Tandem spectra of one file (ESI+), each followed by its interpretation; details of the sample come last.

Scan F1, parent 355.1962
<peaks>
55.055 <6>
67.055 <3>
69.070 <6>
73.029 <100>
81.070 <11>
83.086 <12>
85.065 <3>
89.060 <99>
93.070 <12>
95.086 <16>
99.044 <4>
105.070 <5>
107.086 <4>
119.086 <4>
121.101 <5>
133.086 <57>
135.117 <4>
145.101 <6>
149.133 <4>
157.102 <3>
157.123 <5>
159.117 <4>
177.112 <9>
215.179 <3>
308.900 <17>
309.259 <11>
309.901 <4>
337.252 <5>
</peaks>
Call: C15H31O9+; most likely C15H30O9 as [M+H]+. No structure assigned. RT 4.4 min.
Chance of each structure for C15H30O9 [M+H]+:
- 0.13 O=COCCOCCOCCOCCOCCOCCOCCO (in silico)
- 0.07 O=C(O)CCOCCOCCOCCOCCOCCOCCO
- 0.80 other
Assigned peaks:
- 55.055: C4H7+
- 69.070: C5H9+
- 73.029: C3H5O2+
- 81.070: C6H9+
- 83.086: C6H11+
- 89.060: C4H9O2+
- 93.070: C7H9+
- 95.086: C7H11+
- 99.044: C5H7O2+
- 105.070: C8H9+
- 107.086: C8H11+
- 119.086: C9H11+
- 121.101: C9H13+
- 133.086: C6H13O3+
- 145.101: C11H13+
- 157.123: C9H17O2+
- 177.112: C8H17O4+

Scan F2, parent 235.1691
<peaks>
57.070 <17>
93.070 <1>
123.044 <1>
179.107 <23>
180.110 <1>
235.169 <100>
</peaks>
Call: Likely 3,5-Ditert-butyl-4-hydroxybenzaldehyde, CC(C)(C)c1cc(C=O)cc(C(C)(C)C)c1O (C15H22O2, [M+H]+). RT 4.4 min.
Chance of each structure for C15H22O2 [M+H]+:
- 0.88 3,5-Ditert-butyl-4-hydroxybenzaldehyde, CC(C)(C)c1cc(C=O)cc(C(C)(C)C)c1O
- 0.06 3,5-Di-tert-butylsalicylaldehyde, CC(C)(C)c1cc(C=O)c(O)c(C(C)(C)C)c1
- 0.06 other
Assigned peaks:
- 57.070: C4H9+
- 123.044: C7H7O2+
- 179.107: C11H15O2+
- 235.169: C15H23O2+ (precursor)

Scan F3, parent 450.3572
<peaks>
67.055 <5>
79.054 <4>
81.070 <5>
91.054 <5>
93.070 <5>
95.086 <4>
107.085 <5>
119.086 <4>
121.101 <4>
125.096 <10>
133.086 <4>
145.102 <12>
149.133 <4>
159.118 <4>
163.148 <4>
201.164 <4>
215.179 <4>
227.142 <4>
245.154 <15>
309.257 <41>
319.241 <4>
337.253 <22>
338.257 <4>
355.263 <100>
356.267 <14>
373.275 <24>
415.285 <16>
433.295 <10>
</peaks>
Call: Best ion formula, uncertain: C27H48NO4+. Likely class: Steroids and steroid derivatives. RT 4.4 min.
Assigned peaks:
- 67.055: C5H7+
- 81.070: C6H9+
- 91.054: C7H7+
- 93.070: C7H9+
- 95.086: C7H11+
- 107.085: C8H11+
- 125.096: C8H13O+
- 145.102: C11H13+
- 149.133: C11H17+
- 201.164: C15H21+
- 227.142: C16H19O+
- 245.154: C16H21O2+
- 337.253: C24H33O+
- 355.263: C24H35O2+
- 373.275: C24H37O3+

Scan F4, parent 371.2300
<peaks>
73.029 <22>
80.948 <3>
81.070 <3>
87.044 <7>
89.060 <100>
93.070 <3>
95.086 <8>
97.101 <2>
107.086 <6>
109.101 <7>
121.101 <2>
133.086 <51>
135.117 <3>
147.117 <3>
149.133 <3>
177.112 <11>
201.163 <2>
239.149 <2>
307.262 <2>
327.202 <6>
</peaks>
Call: [M+H]+ of C16H34O9; probably Octaethylene glycol, OCCOCCOCCOCCOCCOCCOCCOCCO or a near isomer. RT 4.4 min.
Chance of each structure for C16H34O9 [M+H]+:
- 0.44 Octaethylene glycol, OCCOCCOCCOCCOCCOCCOCCOCCO
- 0.56 other
Assigned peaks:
- 73.029: C3H5O2+
- 87.044: C4H7O2+
- 89.060: C4H9O2+
- 95.086: C7H11+
- 107.086: C8H11+
- 109.101: C8H13+
- 133.086: C6H13O3+
- 177.112: C8H17O4+
- 327.202: C14H31O8+

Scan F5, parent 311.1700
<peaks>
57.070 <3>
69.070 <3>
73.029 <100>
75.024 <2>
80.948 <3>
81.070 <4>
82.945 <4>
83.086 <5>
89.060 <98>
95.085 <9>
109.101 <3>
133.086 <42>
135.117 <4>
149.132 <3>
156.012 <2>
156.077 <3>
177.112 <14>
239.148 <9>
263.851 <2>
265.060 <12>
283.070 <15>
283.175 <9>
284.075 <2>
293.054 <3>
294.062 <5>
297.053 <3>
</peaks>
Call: [M+H]+ of C13H26O8; a weak lead is O=COCCOCCOCCOCCOCCOCCO or something close to it. RT 4.4 min.
Chance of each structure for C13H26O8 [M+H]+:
- 0.36 O=COCCOCCOCCOCCOCCOCCO
- 0.64 other
Assigned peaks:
- 73.029: C3H5O2+
- 81.070: C6H9+
- 83.086: C6H11+
- 89.060: C4H9O2+
- 95.085: C7H11+
- 133.086: C6H13O3+
- 177.112: C8H17O4+
- 239.148: C10H23O6+
- 283.175: C12H27O7+

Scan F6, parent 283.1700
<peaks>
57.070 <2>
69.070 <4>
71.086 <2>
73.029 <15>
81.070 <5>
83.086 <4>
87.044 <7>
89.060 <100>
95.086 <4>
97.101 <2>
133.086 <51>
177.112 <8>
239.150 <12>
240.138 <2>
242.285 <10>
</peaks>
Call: Small ions: 133.086 C6H13O3+, 89.060 C4H9O2+, 87.044 C4H7O2+, 73.029 C3H5O2+. No confident formula. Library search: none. RT 4.4 min.

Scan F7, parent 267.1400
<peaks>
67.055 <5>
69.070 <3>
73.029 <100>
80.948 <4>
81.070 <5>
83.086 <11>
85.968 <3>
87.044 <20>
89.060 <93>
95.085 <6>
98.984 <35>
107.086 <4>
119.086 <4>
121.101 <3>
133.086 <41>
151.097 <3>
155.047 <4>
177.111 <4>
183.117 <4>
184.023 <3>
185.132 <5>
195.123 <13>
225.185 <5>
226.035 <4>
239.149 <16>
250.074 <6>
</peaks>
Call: Small ions: 95.085 C7H11+, 89.060 C4H9O2+, 87.044 C4H7O2+, 83.086 C6H11+, 73.029 C3H5O2+. No confident formula. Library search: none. RT 4.4 min.

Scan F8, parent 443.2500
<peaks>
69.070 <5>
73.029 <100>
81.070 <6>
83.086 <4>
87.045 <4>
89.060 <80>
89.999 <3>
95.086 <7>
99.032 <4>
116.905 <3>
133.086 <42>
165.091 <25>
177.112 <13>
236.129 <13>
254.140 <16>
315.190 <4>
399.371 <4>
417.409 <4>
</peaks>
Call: C19H39O11+; most likely C19H38O11 as [M+H]+. No structure assigned. RT 4.4 min.
Chance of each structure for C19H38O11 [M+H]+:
- 0.17 O=COCCOCCOCCOCCOCCOCCOCCOCCOCCO (in silico)
- 0.05 O=C(O)CCOCCOCCOCCOCCOCCOCCOCCOCCO
- 0.78 other
Assigned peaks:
- 69.070: C5H9+
- 73.029: C3H5O2+
- 81.070: C6H9+
- 89.060: C4H9O2+
- 95.086: C7H11+
- 133.086: C6H13O3+
- 165.091: C10H13O2+
- 177.112: C8H17O4+

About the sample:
Source given for the study: environmental samples
Instrument: Q Exactive
Preparation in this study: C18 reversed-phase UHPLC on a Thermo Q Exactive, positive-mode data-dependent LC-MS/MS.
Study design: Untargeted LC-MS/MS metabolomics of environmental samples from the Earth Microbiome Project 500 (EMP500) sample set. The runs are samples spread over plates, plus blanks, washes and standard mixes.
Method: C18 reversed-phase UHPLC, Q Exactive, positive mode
Title: EMP 500 Metabolomics
Keywords: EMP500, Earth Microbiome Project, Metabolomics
